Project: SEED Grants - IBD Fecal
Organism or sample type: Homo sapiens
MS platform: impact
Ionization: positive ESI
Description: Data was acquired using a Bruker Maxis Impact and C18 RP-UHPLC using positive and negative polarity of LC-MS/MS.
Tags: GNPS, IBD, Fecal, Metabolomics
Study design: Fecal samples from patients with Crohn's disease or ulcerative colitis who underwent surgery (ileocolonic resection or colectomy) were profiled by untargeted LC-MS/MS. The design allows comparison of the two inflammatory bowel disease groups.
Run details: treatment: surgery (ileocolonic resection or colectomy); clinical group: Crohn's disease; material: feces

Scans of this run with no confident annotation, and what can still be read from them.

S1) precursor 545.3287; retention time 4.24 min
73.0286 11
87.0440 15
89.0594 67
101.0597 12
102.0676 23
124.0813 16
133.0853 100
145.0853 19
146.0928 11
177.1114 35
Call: Low-mass fragments fit 101.0597 C5H9O2+, 89.0594 C4H9O2+, 87.0440 C4H7O2+, 73.0286 C3H5O2+. Possible markers: 89.0594 (polyethylene glycol unit).

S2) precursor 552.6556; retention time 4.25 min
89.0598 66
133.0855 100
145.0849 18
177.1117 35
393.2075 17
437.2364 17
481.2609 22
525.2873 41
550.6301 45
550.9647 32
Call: Low-mass fragments fit 89.0598 C4H9O2+. Possible markers: 89.0598 (polyethylene glycol unit).

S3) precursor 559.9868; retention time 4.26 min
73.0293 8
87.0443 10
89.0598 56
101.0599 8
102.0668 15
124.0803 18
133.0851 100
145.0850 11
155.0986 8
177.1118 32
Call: Low-mass fragments fit 101.0599 C5H9O2+, 89.0598 C4H9O2+, 87.0443 C4H7O2+. Possible markers: 89.0598 (polyethylene glycol unit).

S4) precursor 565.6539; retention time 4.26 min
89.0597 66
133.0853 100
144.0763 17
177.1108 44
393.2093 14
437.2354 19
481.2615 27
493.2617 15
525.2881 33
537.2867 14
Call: Low-mass fragments fit 89.0597 C4H9O2+. Possible markers: 89.0597 (polyethylene glycol unit).

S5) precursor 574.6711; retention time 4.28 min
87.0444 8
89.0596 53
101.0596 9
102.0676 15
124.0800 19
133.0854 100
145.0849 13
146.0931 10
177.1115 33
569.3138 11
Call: Low-mass fragments fit 101.0596 C5H9O2+, 89.0596 C4H9O2+, 87.0444 C4H7O2+. Possible markers: 89.0596 (polyethylene glycol unit).

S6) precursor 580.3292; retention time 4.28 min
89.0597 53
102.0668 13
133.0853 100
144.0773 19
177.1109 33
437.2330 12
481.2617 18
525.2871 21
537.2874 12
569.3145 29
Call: Low-mass fragments fit 89.0597 C4H9O2+. Possible markers: 89.0597 (polyethylene glycol unit). Ranked ion formulas (unconfirmed): C31H50NO7S+, score 0.34.

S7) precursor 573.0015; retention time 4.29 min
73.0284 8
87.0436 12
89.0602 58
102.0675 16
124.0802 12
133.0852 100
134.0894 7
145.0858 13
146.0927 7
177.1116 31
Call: Low-mass fragments fit 145.0858 C7H13O3+, 89.0602 C4H9O2+, 87.0436 C4H7O2+, 73.0284 C3H5O2+. Possible markers: 89.0602 (polyethylene glycol unit).

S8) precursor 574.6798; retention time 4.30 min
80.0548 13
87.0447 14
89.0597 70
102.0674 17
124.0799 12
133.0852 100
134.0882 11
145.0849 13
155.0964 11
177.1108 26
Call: Low-mass fragments fit 89.0597 C4H9O2+. Possible markers: 89.0597 (polyethylene glycol unit).

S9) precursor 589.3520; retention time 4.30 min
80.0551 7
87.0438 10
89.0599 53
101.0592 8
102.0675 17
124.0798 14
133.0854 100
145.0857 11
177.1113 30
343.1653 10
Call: Low-mass fragments fit 145.0857 C7H13O3+, 89.0599 C4H9O2+, 87.0438 C4H7O2+. Possible markers: 89.0599 (polyethylene glycol unit).

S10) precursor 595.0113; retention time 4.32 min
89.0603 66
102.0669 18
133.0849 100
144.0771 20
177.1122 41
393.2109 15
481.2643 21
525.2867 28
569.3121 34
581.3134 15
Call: Low-mass fragments fit 89.0603 C4H9O2+. Possible markers: 89.0603 (polyethylene glycol unit).

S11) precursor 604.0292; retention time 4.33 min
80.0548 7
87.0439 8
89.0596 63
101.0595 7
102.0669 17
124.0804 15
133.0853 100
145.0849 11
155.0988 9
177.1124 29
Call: Low-mass fragments fit 101.0595 C5H9O2+, 89.0596 C4H9O2+, 87.0439 C4H7O2+. Possible markers: 89.0596 (polyethylene glycol unit).

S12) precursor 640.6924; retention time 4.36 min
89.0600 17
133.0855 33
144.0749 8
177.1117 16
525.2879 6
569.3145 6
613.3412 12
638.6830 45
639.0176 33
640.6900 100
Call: Low-mass fragments fit 89.0600 C4H9O2+. Possible markers: 89.0600 (polyethylene glycol unit).

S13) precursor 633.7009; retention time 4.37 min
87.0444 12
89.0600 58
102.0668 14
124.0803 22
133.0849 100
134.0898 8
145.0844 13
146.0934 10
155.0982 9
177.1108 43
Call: Low-mass fragments fit 89.0600 C4H9O2+, 87.0444 C4H7O2+. Possible markers: 89.0600 (polyethylene glycol unit).

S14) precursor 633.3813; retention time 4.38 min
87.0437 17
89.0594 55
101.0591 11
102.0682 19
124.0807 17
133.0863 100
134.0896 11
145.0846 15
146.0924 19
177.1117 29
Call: Low-mass fragments fit 89.0594 C4H9O2+, 87.0437 C4H7O2+. Possible markers: 89.0594 (polyethylene glycol unit).

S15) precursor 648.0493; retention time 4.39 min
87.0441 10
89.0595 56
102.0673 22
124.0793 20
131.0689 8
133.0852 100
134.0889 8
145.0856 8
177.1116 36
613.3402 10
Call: Low-mass fragments fit 145.0856 C7H13O3+, 89.0595 C4H9O2+, 87.0441 C4H7O2+. Possible markers: 89.0595 (polyethylene glycol unit).

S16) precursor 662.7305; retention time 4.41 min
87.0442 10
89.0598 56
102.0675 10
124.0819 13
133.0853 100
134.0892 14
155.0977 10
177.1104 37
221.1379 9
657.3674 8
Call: Low-mass fragments fit 89.0598 C4H9O2+, 87.0442 C4H7O2+. Possible markers: 89.0598 (polyethylene glycol unit).

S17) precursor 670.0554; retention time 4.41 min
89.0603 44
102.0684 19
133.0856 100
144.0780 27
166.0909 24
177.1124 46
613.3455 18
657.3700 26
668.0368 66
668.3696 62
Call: Low-mass fragments fit 89.0603 C4H9O2+. Possible markers: 89.0603 (polyethylene glycol unit).

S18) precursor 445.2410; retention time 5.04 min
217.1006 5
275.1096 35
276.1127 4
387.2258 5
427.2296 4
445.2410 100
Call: Losses from the precursor: H2O to 427.2296.

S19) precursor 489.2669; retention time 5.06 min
261.1297 5 <C10H22NaO6+>
319.1365 26
320.1366 6
431.2579 8 <C20H40NaO8+ loss of C2H2O2>
432.2616 6
489.2669 100 <C22H42NaO10+ precursor>
Call: C22H42NaO10+; most likely C22H42O10 as [M+Na]+. No structure assigned. Estimated probability 0.77.

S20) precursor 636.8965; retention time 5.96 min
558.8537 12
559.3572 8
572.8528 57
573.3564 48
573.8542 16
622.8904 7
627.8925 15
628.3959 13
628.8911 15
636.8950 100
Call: Reads as inorganic or metal-containing ion. Estimated probability 0.65.
